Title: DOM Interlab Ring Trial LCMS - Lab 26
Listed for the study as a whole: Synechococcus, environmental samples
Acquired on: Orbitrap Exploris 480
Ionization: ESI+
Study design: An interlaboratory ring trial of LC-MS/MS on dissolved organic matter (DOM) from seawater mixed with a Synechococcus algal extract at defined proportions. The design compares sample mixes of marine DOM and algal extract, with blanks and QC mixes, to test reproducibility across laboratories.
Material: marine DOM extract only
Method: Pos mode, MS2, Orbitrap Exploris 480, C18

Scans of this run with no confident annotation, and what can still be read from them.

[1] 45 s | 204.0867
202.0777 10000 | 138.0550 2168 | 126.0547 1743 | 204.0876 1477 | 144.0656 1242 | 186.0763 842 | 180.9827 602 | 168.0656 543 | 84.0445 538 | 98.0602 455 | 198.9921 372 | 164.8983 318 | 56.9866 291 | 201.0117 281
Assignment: Ion formula C8H14NO5+; adduct and structure open.

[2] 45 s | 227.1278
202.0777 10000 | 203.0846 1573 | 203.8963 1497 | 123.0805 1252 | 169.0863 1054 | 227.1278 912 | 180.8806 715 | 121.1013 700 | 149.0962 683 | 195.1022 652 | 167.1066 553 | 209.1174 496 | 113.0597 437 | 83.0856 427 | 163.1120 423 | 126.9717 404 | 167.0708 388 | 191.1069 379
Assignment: Ion C12H19O4+, likely [M+H]+ of C12H18O4; structure open. Much of the strong signal is not assigned to this ion.

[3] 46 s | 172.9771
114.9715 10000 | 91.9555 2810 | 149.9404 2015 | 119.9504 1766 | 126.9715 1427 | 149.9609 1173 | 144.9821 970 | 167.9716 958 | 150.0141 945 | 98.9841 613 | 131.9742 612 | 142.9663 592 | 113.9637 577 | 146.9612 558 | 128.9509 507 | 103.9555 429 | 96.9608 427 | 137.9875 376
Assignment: Likely inorganic or metal-containing ion.

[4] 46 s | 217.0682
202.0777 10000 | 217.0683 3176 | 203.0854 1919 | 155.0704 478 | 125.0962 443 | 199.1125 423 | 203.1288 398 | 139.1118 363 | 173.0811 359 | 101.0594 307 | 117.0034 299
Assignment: Best ion formula, uncertain: C7H14NaO6+. The call may need more than this one scan. Much of the strong signal is not assigned to this ion.

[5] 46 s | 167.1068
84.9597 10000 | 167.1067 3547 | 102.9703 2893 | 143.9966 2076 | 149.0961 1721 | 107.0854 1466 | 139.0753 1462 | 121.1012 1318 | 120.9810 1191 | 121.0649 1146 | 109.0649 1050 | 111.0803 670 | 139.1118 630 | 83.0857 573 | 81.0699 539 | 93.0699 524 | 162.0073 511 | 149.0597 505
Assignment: Best ion formula, uncertain: C10H15O2+. Much of the strong signal is not assigned to this ion.

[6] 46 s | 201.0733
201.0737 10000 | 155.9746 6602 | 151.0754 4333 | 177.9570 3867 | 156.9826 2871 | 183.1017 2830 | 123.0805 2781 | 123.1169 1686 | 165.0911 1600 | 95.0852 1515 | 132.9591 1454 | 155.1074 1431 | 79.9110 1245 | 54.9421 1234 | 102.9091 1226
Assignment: Unknown.

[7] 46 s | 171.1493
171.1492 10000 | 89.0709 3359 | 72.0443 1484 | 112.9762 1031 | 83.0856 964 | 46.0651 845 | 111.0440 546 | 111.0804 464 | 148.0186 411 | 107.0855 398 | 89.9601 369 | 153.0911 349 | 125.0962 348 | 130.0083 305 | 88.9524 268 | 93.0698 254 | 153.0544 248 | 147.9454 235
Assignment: Ion C9H19N2O+, likely [M+H]+ of C9H18N2O; structure open. A better scan would help confirm this.
Peak assignments: 46.0651 C2H8N+; 72.0443 C3H6NO+ (loss of C6H13N); 83.0856 C6H11+ (loss of C3H8N2O); 89.0709 C3H9N2O+ (loss of C6H10); 93.0698 C7H9+ (loss of C2H10N2O); 107.0855 C8H11+ (loss of CH8N2O); 111.0804 C7H11O+ (loss of C2H8N2); 125.0962 C8H13O+ (loss of CH6N2); 171.1492 precursor

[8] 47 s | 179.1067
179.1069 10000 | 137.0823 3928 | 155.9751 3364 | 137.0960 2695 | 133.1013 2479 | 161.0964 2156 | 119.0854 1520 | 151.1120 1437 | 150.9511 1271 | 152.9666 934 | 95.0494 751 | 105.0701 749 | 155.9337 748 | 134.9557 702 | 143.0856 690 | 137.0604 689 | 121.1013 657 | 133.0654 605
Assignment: Ion formula C11H15O2+; adduct and structure open.
